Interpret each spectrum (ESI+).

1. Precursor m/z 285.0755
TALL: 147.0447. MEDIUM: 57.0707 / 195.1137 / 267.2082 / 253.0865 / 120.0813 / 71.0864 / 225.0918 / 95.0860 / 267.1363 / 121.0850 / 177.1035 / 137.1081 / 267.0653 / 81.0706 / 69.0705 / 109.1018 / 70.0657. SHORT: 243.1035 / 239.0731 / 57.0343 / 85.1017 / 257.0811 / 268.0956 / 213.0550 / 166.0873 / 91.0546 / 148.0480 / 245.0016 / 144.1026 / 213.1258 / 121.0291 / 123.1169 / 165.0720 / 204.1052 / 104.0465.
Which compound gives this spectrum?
C16H13O5+; most likely C16H12O5 as [M+H]+. No structure assigned. It comes off at 11.7 min.
Assigned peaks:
m/z 257.0811 C15H13O4+ (CO lost)
m/z 147.0447 C9H7O2+
m/z 57.0343 C3H5O+

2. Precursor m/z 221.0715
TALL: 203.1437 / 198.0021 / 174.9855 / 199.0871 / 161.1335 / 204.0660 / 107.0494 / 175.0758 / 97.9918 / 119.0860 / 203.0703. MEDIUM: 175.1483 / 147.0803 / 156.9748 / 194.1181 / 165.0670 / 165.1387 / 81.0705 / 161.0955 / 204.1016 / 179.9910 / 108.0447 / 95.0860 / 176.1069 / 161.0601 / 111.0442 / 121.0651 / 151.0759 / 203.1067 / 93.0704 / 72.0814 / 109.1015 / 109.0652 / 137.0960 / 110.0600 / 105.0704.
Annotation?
Low-mass fragments fit 121.0651 C8H9O+, 119.0860 C9H11+, 109.1015 C8H13+, 109.0652 C7H9O+, 107.0494 C7H7O+, 105.0704 C8H9+, 95.0860 C7H11+, 93.0704 C7H9+, 81.0705 C6H9+, 72.0814 C4H10N+. No formula scored well. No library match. It comes off at 11.7 min.

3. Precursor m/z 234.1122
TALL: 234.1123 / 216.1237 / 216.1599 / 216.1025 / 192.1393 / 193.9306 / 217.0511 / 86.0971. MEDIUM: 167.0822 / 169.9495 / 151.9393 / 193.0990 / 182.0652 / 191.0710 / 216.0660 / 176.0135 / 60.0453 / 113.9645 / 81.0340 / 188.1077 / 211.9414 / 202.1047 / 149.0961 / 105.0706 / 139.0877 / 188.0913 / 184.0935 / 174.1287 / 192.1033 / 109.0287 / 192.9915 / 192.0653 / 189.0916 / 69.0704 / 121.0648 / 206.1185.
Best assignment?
Tentative composition C13H16NO3+. It comes off at 11.7 min.

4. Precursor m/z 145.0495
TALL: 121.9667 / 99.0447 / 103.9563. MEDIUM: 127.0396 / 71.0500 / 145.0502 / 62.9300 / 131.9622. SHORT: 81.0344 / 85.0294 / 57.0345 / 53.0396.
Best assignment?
The ion is C6H9O4+. Some main peaks are unassigned, so the spectrum may be mixed. It comes off at 11.7 min.

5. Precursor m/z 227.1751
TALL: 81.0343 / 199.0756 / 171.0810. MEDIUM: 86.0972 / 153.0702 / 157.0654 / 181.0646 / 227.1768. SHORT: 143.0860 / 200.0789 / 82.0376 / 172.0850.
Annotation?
C12H23N2O2+; most likely C12H22N2O2 as [M+H]+. No structure assigned. It comes off at 11.7 min.

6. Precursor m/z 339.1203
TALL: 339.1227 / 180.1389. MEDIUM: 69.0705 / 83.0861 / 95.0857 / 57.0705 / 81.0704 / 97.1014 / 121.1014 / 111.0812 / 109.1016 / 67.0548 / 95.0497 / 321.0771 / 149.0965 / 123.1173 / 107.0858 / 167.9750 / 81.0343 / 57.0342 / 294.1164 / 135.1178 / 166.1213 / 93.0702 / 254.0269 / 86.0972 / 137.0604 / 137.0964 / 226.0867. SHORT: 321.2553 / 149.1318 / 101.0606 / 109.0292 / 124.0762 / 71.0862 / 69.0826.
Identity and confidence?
Tentative composition C18H20NaO5+. It comes off at 11.7 min.
Assigned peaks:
m/z 339.1227 precursor
m/z 149.0965 C10H13O+
m/z 137.0964 C9H13O+
m/z 137.0604 C8H9O2+
m/z 135.1178 C10H15+
m/z 123.1173 C9H15+
m/z 121.1014 C9H13+
m/z 111.0812 C7H11O+
m/z 109.1016 C8H13+
m/z 109.0292 C6H5O2+
m/z 107.0858 C8H11+
m/z 101.0606 C5H9O2+
m/z 97.1014 C7H13+
m/z 95.0857 C7H11+
m/z 95.0497 C6H7O+
m/z 93.0702 C7H9+
m/z 83.0861 C6H11+
m/z 81.0704 C6H9+
m/z 81.0343 C5H5O+
m/z 71.0862 C5H11+
m/z 69.0705 C5H9+
m/z 67.0548 C5H7+
m/z 57.0705 C4H9+
m/z 57.0342 C3H5O+

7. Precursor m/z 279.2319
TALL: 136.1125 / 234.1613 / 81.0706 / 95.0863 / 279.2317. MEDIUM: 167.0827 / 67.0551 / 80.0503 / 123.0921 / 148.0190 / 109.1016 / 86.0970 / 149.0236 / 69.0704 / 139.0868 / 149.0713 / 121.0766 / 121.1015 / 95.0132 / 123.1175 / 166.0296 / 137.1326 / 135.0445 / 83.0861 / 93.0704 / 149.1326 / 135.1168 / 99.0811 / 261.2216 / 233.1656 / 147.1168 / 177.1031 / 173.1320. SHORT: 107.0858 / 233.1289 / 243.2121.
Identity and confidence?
Low-mass fragments fit 149.1326 C11H17+, 137.1326 C10H17+, 123.1175 C9H15+, 121.1015 C9H13+, 109.1016 C8H13+, 99.0811 C6H11O+, 95.0863 C7H11+, 95.0132 C5H3O2+, 93.0704 C7H9+, 86.0970 C5H12N+, 83.0861 C6H11+, 81.0706 C6H9+, 69.0704 C5H9+, 67.0551 C5H7+. No formula scored well. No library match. It comes off at 11.7 min.

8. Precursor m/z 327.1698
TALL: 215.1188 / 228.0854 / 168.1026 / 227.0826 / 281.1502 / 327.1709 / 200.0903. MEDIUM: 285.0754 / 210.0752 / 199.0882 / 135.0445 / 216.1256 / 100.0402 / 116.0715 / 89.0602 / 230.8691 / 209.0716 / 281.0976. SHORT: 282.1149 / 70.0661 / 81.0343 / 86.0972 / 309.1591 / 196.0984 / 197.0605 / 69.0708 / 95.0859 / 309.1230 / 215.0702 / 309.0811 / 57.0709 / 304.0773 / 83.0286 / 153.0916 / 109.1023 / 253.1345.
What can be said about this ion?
Low-mass fragments fit 116.0715 C5H10NO2+, 100.0402 C4H6NO2+, 89.0602 C4H9O2+. No formula scored well. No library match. It comes off at 11.7 min.

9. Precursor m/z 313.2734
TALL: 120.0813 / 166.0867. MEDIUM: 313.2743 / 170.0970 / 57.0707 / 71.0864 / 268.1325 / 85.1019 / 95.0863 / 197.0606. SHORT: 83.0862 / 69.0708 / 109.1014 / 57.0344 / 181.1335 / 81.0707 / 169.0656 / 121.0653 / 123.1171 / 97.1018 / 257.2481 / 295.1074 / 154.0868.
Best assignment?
Low-mass fragments fit 95.0863 C7H11+, 85.1019 C6H13+, 71.0864 C5H11+. No formula scored well. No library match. It comes off at 11.7 min.

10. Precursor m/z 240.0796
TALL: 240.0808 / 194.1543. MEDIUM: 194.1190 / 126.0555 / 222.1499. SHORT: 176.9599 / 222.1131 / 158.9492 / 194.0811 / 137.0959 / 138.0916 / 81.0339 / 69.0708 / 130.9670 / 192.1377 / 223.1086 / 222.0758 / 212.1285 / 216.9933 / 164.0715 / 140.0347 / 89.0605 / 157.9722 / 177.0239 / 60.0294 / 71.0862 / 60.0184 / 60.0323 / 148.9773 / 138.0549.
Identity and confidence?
Low-mass fragments fit 138.0916 C8H12NO+, 126.0555 C6H8NO2+, 81.0339 C5H5O+. No formula scored well. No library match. It comes off at 11.7 min.

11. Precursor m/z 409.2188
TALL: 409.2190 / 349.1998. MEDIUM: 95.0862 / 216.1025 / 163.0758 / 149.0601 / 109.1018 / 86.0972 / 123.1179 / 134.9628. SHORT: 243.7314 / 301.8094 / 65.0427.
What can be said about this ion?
Mass differences fit C2H4O2 to 349.1998. Low-mass fragments fit 109.1018 C8H13+, 95.0862 C7H11+, 86.0972 C5H12N+. No formula scored well. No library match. It comes off at 11.7 min.

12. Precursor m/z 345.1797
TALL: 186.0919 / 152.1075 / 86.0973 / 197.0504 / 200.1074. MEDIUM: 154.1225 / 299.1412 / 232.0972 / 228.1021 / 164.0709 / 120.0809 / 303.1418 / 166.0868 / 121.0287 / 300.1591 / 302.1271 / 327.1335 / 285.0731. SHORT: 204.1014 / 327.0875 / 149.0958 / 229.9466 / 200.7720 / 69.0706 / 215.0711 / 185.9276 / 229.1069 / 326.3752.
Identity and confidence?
Low-mass fragments fit 152.1075 C9H14NO+, 120.0809 C8H10N+, 86.0973 C5H12N+. Often a marker: 86.0973 (leucine or isoleucine immonium); isomers are possible. Tentative formulas, best first: C19H25N2O4+ (65% of fragment height). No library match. It comes off at 11.7 min.

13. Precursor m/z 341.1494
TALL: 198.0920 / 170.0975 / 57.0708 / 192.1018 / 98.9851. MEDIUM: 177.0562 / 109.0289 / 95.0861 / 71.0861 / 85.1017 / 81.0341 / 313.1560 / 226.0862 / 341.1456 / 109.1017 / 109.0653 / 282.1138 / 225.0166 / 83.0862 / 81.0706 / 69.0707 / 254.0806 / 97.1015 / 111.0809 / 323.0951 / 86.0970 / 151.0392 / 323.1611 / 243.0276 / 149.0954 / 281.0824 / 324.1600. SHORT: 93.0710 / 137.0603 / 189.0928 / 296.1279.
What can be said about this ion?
Mass differences fit CO to 313.1560. Low-mass fragments fit 170.0975 C12H12N+, 151.0392 C8H7O3+, 111.0809 C7H11O+, 109.1017 C8H13+, 109.0653 C7H9O+, 109.0289 C6H5O2+, 97.1015 C7H13+, 95.0861 C7H11+, 86.0970 C5H12N+, 85.1017 C6H13+, 83.0862 C6H11+, 81.0706 C6H9+, 81.0341 C5H5O+, 71.0861 C5H11+, 69.0707 C5H9+. No formula scored well. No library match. It comes off at 11.7 min.

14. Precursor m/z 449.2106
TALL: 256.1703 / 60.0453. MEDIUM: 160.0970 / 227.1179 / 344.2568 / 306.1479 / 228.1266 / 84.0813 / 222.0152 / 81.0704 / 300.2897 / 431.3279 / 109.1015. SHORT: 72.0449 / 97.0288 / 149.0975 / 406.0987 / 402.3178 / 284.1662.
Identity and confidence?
Likely simenepag, CCCCCC(O)c1ccc(N2C(=O)CCC2COCc2ccc(C(=O)O)s2)cc1 (C23H29NO5S, [M+NH4]+). It comes off at 11.7 min.
Assigned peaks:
m/z 284.1662 C18H22NO2+
m/z 256.1703 C17H22NO+
m/z 160.0970 C7H14NO3+
m/z 149.0975 C10H13O+
m/z 109.1015 C8H13+
m/z 97.0288 C5H5O2+
m/z 84.0813 C5H10N+
m/z 81.0704 C6H9+
m/z 72.0449 C3H6NO+
m/z 60.0453 C2H6NO+

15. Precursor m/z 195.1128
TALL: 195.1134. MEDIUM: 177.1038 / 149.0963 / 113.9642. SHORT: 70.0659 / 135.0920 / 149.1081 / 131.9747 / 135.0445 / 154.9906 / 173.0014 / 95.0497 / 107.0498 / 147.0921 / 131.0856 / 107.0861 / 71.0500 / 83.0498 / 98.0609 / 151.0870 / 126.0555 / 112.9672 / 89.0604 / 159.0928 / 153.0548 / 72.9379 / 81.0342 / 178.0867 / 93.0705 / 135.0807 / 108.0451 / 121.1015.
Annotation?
C10H15N2O2+; most likely C10H14N2O2 as [M+H]+. No structure assigned. It comes off at 11.7 min.
Assigned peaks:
m/z 195.1134 precursor
m/z 178.0867 C10H12NO2+ (NH3 lost)
m/z 177.1038 C10H13N2O+ (H2O lost)
m/z 159.0928 C10H11N2+ (2 H2O lost)
m/z 151.0870 C8H11N2O+ (C2H4O lost)
m/z 149.1081 C9H13N2+ (CH2O2 lost)
m/z 147.0921 C9H11N2+ (CH4O2 lost)
m/z 135.0920 C8H11N2+ (C2H4O2 lost)
m/z 135.0445 C8H7O2+ (C2H8N2 lost)
m/z 126.0555 C6H8NO2+ (C4H7N lost)
m/z 107.0861 C8H11+ (C2H4N2O2 lost)
m/z 107.0498 C7H7O+ (C3H8N2O lost)
m/z 98.0609 C5H8NO+ (C5H7NO lost)
m/z 95.0497 C6H7O+
m/z 83.0498 C5H7O+
m/z 81.0342 C5H5O+
m/z 71.0500 C4H7O+
m/z 70.0659 C4H8N+

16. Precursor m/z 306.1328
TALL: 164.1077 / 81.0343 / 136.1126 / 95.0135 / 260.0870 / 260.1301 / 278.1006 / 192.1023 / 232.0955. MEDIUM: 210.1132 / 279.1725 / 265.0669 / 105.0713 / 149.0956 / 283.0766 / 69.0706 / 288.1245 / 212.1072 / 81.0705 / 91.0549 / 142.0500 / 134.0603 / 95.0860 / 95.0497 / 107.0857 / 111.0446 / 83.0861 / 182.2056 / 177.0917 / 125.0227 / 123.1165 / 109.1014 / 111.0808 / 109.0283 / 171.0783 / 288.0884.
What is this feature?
Tentative composition C16H20NO5+. It comes off at 11.7 min.
Assigned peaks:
m/z 288.1245 C16H18NO4+ (H2O lost)
m/z 260.1301 C15H18NO3+ (CH2O2 lost)
m/z 212.1072 C14H14NO+ (C2H6O4 lost)
m/z 210.1132 C11H16NO3+ (C5H4O2 lost)
m/z 192.1023 C11H14NO2+
m/z 177.0917 C11H13O2+
m/z 164.1077 C10H14NO+
m/z 142.0500 C6H8NO3+
m/z 136.1126 C9H14N+
m/z 134.0603 C8H8NO+
m/z 123.1165 C9H15+
m/z 111.0808 C7H11O+
m/z 111.0446 C6H7O2+
m/z 109.1014 C8H13+
m/z 109.0283 C6H5O2+
m/z 107.0857 C8H11+
m/z 105.0713 C8H9+
m/z 95.0860 C7H11+
m/z 95.0497 C6H7O+
m/z 95.0135 C5H3O2+
m/z 91.0549 C7H7+
m/z 83.0861 C6H11+
m/z 81.0705 C6H9+
m/z 81.0343 C5H5O+
m/z 69.0706 C5H9+

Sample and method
Source given for the study: cereal vinegar sediment (food)
Instrument: Q Exactive HF-X
Method: positive mode, HSS T3, Q Exactive HF-X
Material: cereal vinegar sediment
Extract: 80% methanol
Title: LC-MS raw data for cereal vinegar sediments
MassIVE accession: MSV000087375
